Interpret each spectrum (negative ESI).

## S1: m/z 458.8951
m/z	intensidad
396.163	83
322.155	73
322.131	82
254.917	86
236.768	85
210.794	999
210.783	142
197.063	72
Likely inorganic or metal-containing ion. tR 15.4 min. Energy setting: 30.

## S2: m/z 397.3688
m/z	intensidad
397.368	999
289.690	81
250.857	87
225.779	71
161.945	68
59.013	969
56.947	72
Composition C25H49O3-; not identified further. A better scan would help confirm this. tR 15.4 min. Energy setting: 30.

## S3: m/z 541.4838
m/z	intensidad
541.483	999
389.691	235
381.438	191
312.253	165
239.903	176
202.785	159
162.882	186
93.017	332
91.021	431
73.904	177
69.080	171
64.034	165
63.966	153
Ion formula probably C33H65O5-. Another ion of the same compound would help confirm this. Much of the strong signal is not assigned to this ion. tR 15.4 min. Energy setting: 30.

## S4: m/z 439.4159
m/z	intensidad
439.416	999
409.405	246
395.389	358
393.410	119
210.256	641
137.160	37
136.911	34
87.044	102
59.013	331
Composition C28H55O3-; not identified further. tR 15.5 min. Energy setting: 30.

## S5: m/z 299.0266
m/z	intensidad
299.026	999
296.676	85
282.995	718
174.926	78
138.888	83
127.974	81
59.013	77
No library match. Tentative formulas, best first: C12H12ClN2O3S-, score 0.34. tR 15.5 min. Energy setting: 30.

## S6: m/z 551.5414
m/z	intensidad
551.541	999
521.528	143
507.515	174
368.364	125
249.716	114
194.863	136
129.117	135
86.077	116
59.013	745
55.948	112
Composition C36H71O3-; not identified further. tR 15.5 min. Energy setting: 30.

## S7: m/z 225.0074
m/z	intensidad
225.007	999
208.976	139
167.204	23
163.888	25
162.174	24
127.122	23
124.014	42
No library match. Tentative formulas, best first: C9H6ClN2O3-, score 0.13. tR 15.5 min. Energy setting: 30.

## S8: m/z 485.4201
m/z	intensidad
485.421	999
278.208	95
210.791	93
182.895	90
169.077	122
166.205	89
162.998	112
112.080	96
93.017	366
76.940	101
Ion formula probably C29H57O5-. Another ion of the same compound would help confirm this. The spectrum may be mixed. tR 15.5 min. Energy setting: 30.

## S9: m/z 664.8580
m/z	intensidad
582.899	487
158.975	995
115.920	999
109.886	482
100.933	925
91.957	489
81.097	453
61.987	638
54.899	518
Likely inorganic or metal-containing ion. tR 15.5 min. Energy setting: 30.

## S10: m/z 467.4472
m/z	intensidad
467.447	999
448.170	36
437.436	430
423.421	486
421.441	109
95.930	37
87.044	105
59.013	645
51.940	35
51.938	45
Composition C30H59O3-; not identified further. tR 15.5 min. Energy setting: 30.
Annotated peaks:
- 87.044 = C4H7O2-
- 421.441 = C29H57O- loss of CH2O2
- 423.421 = C28H55O2- loss of C2H4O
- 437.436 = C29H57O2- loss of CH2O
- 467.447 = precursor

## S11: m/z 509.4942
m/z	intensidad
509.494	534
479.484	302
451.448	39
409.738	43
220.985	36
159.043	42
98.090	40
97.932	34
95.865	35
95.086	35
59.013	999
Ion formula probably C33H65O3-. A better scan would help confirm this. tR 15.5 min. Energy setting: 30.

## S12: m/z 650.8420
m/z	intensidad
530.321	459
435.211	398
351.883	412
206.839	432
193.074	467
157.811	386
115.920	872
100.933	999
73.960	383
Likely inorganic or metal-containing ion. tR 15.5 min. Energy setting: 30.

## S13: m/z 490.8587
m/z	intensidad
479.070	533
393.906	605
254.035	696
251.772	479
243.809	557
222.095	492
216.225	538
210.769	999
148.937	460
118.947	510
Likely inorganic or metal-containing ion. tR 15.5 min. Energy setting: 30.

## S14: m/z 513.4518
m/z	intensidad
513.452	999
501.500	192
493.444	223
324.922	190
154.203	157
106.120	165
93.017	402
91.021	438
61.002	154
Ion formula probably C31H61O5-. Another ion of the same compound would help confirm this. Much of the strong signal is not assigned to this ion. tR 15.5 min. Energy setting: 30.

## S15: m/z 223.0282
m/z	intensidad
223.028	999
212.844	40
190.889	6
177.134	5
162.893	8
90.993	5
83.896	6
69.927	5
Likely inorganic or metal-containing ion. tR 15.5 min. Energy setting: 30.

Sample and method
Mass spectrometer: Thermo Q Exactive HF-X Orbitrap
Study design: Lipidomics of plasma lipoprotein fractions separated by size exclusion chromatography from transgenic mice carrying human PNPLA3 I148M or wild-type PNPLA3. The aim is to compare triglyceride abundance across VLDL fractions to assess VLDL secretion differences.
Method: reversed phase C30, polarity switching
Run type: pooled QC
This injection: sample source: Plasma VLDL Fraction; sec fraction: QC Pool; chromatography: Reversed phase; Thermo Accucore C30 (150 x 2.1 mm, 2.6 µm)
Data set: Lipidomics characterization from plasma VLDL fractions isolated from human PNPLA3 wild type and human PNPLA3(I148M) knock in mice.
